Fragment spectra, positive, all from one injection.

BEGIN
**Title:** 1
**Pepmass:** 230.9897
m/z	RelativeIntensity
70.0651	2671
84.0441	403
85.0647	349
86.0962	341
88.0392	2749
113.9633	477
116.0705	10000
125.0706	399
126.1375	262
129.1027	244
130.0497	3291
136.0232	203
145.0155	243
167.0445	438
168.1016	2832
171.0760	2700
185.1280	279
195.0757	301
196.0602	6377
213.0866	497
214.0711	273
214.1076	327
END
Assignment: No annotation. Eluted at 1.3 min.

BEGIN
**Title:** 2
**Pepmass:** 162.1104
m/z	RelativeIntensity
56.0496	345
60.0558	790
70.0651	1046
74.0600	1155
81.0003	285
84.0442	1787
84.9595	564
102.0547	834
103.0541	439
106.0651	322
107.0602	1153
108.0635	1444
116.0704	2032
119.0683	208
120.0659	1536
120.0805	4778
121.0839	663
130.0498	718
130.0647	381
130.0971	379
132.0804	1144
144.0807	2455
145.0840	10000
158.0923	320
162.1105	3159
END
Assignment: Composition C10H13N2+; not identified further. The selected precursor is its M+1 isotope peak. Eluted at 1.3 min.

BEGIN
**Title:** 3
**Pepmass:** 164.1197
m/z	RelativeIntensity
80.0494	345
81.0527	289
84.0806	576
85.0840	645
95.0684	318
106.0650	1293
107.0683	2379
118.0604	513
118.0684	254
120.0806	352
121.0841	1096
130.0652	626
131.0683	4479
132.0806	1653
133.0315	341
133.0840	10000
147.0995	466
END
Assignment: By mass alone: 132.0806 C9H10N+, 106.0650 C7H8N+, 84.0806 C5H10N+. Eluted at 1.3 min.

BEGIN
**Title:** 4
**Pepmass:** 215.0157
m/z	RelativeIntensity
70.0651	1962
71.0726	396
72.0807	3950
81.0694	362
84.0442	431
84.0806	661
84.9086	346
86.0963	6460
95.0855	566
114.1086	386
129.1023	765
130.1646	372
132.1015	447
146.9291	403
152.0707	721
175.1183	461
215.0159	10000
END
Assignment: Unassigned. Eluted at 1.3 min.

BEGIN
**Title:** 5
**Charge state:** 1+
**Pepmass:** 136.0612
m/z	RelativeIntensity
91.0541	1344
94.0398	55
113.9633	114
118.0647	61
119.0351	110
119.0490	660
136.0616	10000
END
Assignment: Composition C5H6N5+; not identified further. Eluted at 1.3 min.

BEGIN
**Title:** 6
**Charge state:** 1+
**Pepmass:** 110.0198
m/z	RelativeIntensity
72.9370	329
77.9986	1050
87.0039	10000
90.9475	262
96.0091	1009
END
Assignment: Reads as magnesium adduct ion (MgC2H4N3O+). A better scan would help confirm this. Confidence 0.90. Eluted at 1.3 min.

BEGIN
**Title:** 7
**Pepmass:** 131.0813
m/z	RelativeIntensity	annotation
70.0651	1277	C4H8N+
84.0443	348
85.0476	1340
86.0963	453
87.0039	2065
88.0041	1247
88.0230	598
88.0755	10000	C4H10NO+
96.0093	243
97.0094	833
113.9635	559
114.0548	444	C5H8NO2+
115.9637	210
131.0813	799	C5H11N2O2+ precursor
END
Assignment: Likely morpholine-4-carboxamide, NC(=O)N1CCOCC1 (C5H10N2O2, [M+H]+). Confidence 0.75. Eluted at 1.4 min.
Candidates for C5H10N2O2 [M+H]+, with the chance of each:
- morpholine-4-carboxamide, NC(=O)N1CCOCC1, p=75%
- 4-(hydroxymethyl)-5-methylimidazolidin-2-one, CC1NC(=O)NC1CO, p=3%
- other, p=22%

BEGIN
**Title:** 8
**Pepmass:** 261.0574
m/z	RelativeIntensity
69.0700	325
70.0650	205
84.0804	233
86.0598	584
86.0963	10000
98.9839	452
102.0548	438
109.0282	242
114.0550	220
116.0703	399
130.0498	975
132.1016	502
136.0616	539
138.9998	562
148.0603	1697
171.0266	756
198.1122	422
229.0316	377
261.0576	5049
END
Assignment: By mass alone: 130.0498 C5H8NO3+, 86.0598 C4H8NO+. Eluted at 1.5 min.

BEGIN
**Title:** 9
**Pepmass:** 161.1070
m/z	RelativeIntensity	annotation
107.0602	2478	C6H7N2+
118.0648	263
127.0148	379
144.0805	10000	C10H10N+
161.1070	3154	C10H13N2+ precursor
END
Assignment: Likely Anatabine, C1=CCC(c2cccnc2)NC1 (C10H12N2, [M+H]+). Confidence 0.90. Eluted at 1.5 min.
Candidates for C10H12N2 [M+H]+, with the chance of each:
- Anatabine, C1=CCC(c2cccnc2)NC1, p=90%
- other, p=10%

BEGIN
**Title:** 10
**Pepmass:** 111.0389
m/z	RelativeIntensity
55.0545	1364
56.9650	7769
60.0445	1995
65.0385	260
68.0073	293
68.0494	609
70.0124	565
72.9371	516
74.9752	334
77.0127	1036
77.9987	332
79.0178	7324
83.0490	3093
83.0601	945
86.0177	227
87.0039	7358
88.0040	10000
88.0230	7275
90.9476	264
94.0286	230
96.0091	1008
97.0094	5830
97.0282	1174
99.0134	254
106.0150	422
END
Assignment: By mass alone: 60.0445 C2H6NO+. Eluted at 1.6 min.

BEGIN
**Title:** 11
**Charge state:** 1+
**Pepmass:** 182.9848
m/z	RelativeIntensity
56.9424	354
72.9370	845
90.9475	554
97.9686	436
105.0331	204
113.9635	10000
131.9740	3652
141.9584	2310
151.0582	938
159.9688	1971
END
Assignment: Likely inorganic or metal-containing ion. Confidence 0.80. Eluted at 1.7 min.

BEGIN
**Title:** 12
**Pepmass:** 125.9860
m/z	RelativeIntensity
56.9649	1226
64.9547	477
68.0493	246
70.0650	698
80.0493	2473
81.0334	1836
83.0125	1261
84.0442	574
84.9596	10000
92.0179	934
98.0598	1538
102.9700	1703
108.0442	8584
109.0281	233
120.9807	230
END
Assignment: Unassigned. Eluted at 1.7 min.

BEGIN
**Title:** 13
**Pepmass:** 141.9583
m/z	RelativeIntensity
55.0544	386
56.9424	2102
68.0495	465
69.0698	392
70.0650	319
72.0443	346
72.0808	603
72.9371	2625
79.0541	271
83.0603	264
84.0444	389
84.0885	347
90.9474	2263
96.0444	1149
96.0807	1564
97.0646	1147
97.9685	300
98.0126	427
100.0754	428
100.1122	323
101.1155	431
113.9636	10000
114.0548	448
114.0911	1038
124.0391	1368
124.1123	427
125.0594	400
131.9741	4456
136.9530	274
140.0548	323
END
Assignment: Reads as iron adduct ion (FeC3H4NO2+). Confidence 0.97. Eluted at 1.8 min.

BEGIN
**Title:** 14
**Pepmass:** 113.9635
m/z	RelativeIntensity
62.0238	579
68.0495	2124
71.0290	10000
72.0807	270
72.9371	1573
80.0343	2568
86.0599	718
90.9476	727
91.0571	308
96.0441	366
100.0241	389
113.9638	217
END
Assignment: Unknown. Eluted at 1.9 min.

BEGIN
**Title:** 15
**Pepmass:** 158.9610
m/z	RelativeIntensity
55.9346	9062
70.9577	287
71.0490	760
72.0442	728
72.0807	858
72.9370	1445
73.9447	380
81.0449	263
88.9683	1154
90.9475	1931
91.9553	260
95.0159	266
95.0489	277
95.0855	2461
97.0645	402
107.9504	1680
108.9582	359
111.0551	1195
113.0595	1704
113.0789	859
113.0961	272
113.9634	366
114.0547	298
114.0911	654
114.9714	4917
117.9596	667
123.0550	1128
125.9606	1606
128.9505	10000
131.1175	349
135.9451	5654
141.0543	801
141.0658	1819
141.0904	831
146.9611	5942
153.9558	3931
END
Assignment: Likely inorganic or metal-containing ion. Confidence 0.80. Eluted at 1.9 min.

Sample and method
Sample origin: Nicotiana benthamiana
Acquired on: Q Exactive
Preparation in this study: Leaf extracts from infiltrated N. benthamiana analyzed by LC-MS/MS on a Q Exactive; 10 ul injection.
Material: leaf
Genotype: wild type, uninfiltrated
Treatment: no labeled substrate
Data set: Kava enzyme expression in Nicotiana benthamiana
